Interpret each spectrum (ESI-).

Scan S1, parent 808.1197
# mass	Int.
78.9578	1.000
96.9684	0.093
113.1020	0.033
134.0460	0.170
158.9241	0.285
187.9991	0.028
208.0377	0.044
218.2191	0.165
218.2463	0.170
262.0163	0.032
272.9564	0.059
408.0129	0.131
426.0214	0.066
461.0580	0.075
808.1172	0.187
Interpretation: [M-H]- of C23H38N7O17P3S; probably Acetyl-CoA, CC(=O)SCCNC(=O)CCNC(=O)C(O)C(C)(C)COP(=O)(O)OP(=O)(O)OCC1OC(n2cnc3c(N)ncnc32)C(O)C1OP(=O)(O)O or a near isomer. Class: Fatty Acyls. It comes off at 311 s. Energy setting: 40.
Peak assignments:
- 808.1172: C23H37N7O17P3S- (precursor)
- 96.9684: H2O4P-
- 78.9578: O3P-
Possible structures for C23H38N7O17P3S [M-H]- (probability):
- Acetyl-CoA, CC(=O)SCCNC(=O)CCNC(=O)C(O)C(C)(C)COP(=O)(O)OP(=O)(O)OCC1OC(n2cnc3c(N)ncnc32)C(O)C1OP(=O)(O)O (27%)
- CC(C)(COP(=O)(O)OP(=O)(O)OCC1OC(n2cnc3c(N)ncnc32)C(O)C1OP(=O)(O)O)C(O)C(=O)NCCC(=O)NCCSCC=O (4%)
- CC(=O)SCCNC(=O)CCNC(=O)C(O)C(C)(C)COP(=O)(O)OP(=O)(O)OCC1OC(n2cnc3c(N)ncnc32)C(OP(=O)(O)O)C1O (3%)
- not listed (66%)

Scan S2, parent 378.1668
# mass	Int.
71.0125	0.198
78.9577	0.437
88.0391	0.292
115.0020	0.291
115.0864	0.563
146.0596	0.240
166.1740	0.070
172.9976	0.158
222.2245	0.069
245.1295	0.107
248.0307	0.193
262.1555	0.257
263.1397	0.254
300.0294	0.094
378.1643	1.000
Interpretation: C18H24N3O6-; most likely C18H25N3O6 as [M-H]-. No structure assigned. It comes off at 318 s. Energy setting: 40.
Peak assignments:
- 378.1643: C18H24N3O6- (precursor)
- 263.1397: C14H19N2O3- loss of C4H5NO3
- 262.1555: C14H20N3O2- loss of C4H4O4
- 248.0307: C10H6N3O5- loss of C8H18O
- 245.1295: C14H17N2O2- loss of C4H7NO4
- 146.0596: C9H8NO-
- 115.0864: C5H11N2O-
- 115.0020: C4H3O4-
- 88.0391: C3H6NO2-
- 71.0125: C3H3O2-
Possible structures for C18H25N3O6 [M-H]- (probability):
- Val-Phe-Asp, CC(C)C(N)C(=O)NC(Cc1ccccc1)C(=O)NC(CC(=O)O)C(=O)O (34%)
- not listed (66%)

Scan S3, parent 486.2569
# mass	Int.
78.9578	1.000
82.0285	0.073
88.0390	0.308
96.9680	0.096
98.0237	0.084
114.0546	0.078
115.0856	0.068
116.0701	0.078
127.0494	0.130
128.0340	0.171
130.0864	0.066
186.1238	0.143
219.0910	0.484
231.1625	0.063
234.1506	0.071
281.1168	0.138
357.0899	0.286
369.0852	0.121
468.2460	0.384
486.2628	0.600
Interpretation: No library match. Formula: undetermined. Precursor loses H2O to 468.2460. It comes off at 322 s. Energy setting: 40.

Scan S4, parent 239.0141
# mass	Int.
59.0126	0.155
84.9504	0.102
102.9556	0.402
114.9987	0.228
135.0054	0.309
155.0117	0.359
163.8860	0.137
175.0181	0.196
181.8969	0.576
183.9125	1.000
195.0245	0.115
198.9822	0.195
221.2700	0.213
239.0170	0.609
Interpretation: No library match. Formula: undetermined. The spectrum may be mixed. It comes off at 314 s. Energy setting: 40.

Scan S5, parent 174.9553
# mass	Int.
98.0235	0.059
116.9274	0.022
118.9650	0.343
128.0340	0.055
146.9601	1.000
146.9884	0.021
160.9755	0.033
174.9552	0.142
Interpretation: Likely inorganic or metal-containing ion. It comes off at 319 s. Energy setting: 40.

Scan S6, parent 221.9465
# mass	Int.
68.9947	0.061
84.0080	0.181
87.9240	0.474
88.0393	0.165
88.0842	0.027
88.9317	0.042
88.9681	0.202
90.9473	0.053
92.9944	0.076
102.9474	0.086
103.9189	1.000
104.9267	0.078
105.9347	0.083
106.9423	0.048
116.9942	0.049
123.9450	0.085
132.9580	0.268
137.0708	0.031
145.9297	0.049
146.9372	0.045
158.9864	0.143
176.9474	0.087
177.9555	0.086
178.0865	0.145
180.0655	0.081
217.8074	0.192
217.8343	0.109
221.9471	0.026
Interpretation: Likely inorganic or metal-containing ion. It comes off at 319 s. Energy setting: 40.

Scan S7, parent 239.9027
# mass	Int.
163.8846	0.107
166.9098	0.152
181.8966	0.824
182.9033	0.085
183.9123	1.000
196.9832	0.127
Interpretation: Likely inorganic or metal-containing ion. It comes off at 312 s. Energy setting: 40.

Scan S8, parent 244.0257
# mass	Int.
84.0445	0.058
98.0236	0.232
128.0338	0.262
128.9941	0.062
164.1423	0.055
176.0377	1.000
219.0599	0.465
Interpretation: [M-H+HCOONa]- of C6H11NO3S; best candidate, uncertain: N-formyl-l-methionine, CSCCC(NC=O)C(=O)O. Class: Carboxylic acids and derivatives. This ion alone may not settle the call. It comes off at 318 s. Energy setting: 40.
Peak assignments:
- 176.0377: C6H10NO3S- loss of CHNaO2
- 128.0338: C5H6NO3- loss of C2H5NaO2S
- 98.0236: C4H4NO2- loss of C3H7NaO3S
- 84.0445: C4H6NO- loss of C3H5NaO4S

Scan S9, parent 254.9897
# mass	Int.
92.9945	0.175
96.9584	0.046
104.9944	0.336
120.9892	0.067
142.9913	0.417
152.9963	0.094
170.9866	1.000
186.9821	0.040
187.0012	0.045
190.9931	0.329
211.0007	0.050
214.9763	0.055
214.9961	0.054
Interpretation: Best ion formula, uncertain: C6H2F7O3-. It comes off at 317 s. Energy setting: 40.
Peak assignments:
- 211.0007: C5H2F7O- loss of CO2
- 190.9931: C5HF6O- loss of CHFO2
- 142.9913: C4F5- loss of C2H2F2O3
- 120.9892: C4F3O- loss of C2H2F4O2
- 104.9944: C4F3- loss of C2H2F4O3
- 92.9945: C3F3- loss of C3H2F4O3

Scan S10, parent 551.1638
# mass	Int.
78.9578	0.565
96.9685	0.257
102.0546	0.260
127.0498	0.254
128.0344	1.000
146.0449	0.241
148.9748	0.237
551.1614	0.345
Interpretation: C23H27N4O12-; most likely C23H28N4O12 as [M-H]-. No structure assigned. This scan alone may not settle the call. It comes off at 312 s. Energy setting: 40.
Peak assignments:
- 551.1614: C23H27N4O12- (precursor)
- 146.0449: C5H8NO4-
- 128.0344: C5H6NO3-
- 127.0498: C5H7N2O2-
- 102.0546: C4H8NO2-
Possible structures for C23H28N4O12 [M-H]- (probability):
- O=CNc1ccc(C(=O)NC(CCC(=O)NC(CCC(=O)NC(CCC(=O)O)C(=O)O)C(=O)O)C(=O)O)cc1 (in silico) (10%)
- not listed (90%)

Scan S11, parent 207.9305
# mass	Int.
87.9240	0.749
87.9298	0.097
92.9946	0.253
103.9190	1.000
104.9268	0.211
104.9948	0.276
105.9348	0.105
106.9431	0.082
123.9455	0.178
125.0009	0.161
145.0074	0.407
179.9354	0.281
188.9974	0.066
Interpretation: Likely inorganic or metal-containing ion. It comes off at 311 s. Energy setting: 40.

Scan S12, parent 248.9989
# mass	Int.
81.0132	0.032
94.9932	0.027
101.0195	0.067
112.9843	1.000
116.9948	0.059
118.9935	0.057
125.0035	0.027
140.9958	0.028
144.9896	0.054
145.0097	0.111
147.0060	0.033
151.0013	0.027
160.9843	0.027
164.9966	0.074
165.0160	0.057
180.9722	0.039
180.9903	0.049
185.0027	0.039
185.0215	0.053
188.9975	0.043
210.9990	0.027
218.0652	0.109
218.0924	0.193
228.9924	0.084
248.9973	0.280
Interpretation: Best ion formula, uncertain: C7H3F6O3-. This scan alone may not settle the call. The spectrum may be mixed. It comes off at 314 s. Energy setting: 40.
Peak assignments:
- 248.9973: C7H3F6O3- (precursor)
- 228.9924: C7H2F5O3- loss of HF
- 188.9975: C5H2F5O2- loss of C2HFO
- 118.9935: C4HF2O2- loss of C3H2F4O
- 116.9948: C5F3- loss of C2H3F3O3
- 112.9843: C2F3O2- loss of C5H3F3O
- 101.0195: C5H3F2- loss of C2F4O3

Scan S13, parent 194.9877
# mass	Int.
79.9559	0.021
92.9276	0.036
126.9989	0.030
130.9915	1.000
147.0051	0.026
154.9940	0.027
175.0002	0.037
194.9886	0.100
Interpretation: Best ion formula, uncertain: C4HF6O2-. It comes off at 321 s. Energy setting: 40.
Peak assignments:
- 194.9886: C4HF6O2- (precursor)
- 130.9915: C3F5- loss of CHFO2
Possible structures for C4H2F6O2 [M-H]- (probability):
- 3,3,3-trifluoro-2-(trifluoromethyl)propanoic acid, O=C(O)C(C(F)(F)F)C(F)(F)F (28%)
- not listed (72%)

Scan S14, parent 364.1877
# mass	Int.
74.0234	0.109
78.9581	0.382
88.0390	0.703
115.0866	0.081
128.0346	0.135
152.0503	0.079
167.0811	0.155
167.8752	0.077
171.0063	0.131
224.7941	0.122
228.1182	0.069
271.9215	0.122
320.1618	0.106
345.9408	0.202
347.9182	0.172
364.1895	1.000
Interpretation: Best ion formula, uncertain: C18H26N3O5-. This scan alone may not settle the call. It comes off at 319 s. Energy setting: 40.
Peak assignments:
- 364.1895: C18H26N3O5- (precursor)
- 320.1618: C16H22N3O4- loss of C2H4O
- 167.0811: C8H11N2O2- loss of C10H15NO3
- 152.0503: C11H6N-
- 128.0346: C5H6NO3-
- 115.0866: C5H11N2O-
- 88.0390: C3H6NO2-
- 74.0234: C2H4NO2-
Possible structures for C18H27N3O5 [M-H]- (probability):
- Thr-Val-Phe, CC(C)C(NC(=O)C(N)C(C)O)C(=O)NC(Cc1ccccc1)C(=O)O (24%)
- Val-Thr-Phe, CC(C)C(N)C(=O)NC(C(=O)NC(Cc1ccccc1)C(=O)O)C(C)O (9%)
- not listed (67%)

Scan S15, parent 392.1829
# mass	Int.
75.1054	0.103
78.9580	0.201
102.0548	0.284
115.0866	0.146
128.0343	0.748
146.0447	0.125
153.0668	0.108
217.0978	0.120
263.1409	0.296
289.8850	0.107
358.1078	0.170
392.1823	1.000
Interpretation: Ion formula C19H26N3O6-; adduct and structure open. Class: Polypeptides. This scan alone may not settle the call. It comes off at 318 s. Energy setting: 40.
Peak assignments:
- 392.1823: C19H26N3O6- (precursor)
- 217.0978: C12H13N2O2- loss of C7H13NO4
- 153.0668: C7H9N2O2-
- 146.0447: C5H8NO4-
- 128.0343: C5H6NO3-
- 115.0866: C5H11N2O-
- 102.0548: C4H8NO2-

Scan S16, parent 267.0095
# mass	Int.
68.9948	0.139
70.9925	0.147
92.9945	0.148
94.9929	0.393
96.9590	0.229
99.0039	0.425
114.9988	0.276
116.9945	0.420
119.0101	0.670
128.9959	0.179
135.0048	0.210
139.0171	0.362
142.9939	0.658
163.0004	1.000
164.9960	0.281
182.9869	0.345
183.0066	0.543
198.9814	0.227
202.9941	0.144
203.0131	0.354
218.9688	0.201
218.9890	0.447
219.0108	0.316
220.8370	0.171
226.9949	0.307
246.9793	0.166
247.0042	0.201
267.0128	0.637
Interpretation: Best ion formula, uncertain: C7H5F6O4-. It comes off at 320 s. Energy setting: 40.
Peak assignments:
- 247.0042: C7H4F5O4- loss of HF
- 218.9890: C6HF6O2- loss of CH4O2
- 218.9688: C5F5O4- loss of C2H5F
- 203.0131: C6H4F5O2- loss of CHFO2
- 202.9941: C6HF6O- loss of CH2O2 + H2O
- 135.0048: C5H2F3O- loss of C2H3F3O3
- 119.0101: C5H2F3- loss of C2H3F3O4
- 116.9945: C5F3- loss of C2H5F3O4
- 99.0039: C5HF2- loss of C2H4F4O4
- 92.9945: C3F3- loss of C4H5F3O4
- 70.9925: C3FO- loss of C4H5F5O3
- 68.9948: CF3- loss of C6H5F3O4

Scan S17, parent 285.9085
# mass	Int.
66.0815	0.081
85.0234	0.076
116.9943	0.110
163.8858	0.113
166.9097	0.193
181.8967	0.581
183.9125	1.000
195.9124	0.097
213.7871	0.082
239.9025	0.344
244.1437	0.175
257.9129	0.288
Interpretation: Likely inorganic or metal-containing ion. It comes off at 313 s. Energy setting: 40.

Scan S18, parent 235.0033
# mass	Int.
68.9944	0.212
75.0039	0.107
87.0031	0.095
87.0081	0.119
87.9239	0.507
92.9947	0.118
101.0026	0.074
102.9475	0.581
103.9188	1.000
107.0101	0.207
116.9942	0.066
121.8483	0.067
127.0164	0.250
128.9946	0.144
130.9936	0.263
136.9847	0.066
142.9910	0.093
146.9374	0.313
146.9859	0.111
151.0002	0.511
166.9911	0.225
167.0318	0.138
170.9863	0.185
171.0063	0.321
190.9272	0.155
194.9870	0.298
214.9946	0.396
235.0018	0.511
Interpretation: Ion formula C6H4F5O4-; adduct and structure open. It comes off at 322 s. Energy setting: 40.

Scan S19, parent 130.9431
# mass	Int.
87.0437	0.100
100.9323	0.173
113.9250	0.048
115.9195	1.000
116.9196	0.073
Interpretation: Likely inorganic or metal-containing ion. The spectrum may be mixed. It comes off at 315 s. Energy setting: 40.

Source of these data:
Organism: Edwardsiella tarda
Acquired on: Agilent 6470A
Run details: treatment: exogenous L-arginine; strain: ATCC 15947; material: Bacterial cells; time: 5 h; medium: M9 minimal medium; chromatography: Normal phase; Agilent ZORBAX Eclipse Plus C18 (100 x 2.1 mm, 3.5 µm)
Dataset: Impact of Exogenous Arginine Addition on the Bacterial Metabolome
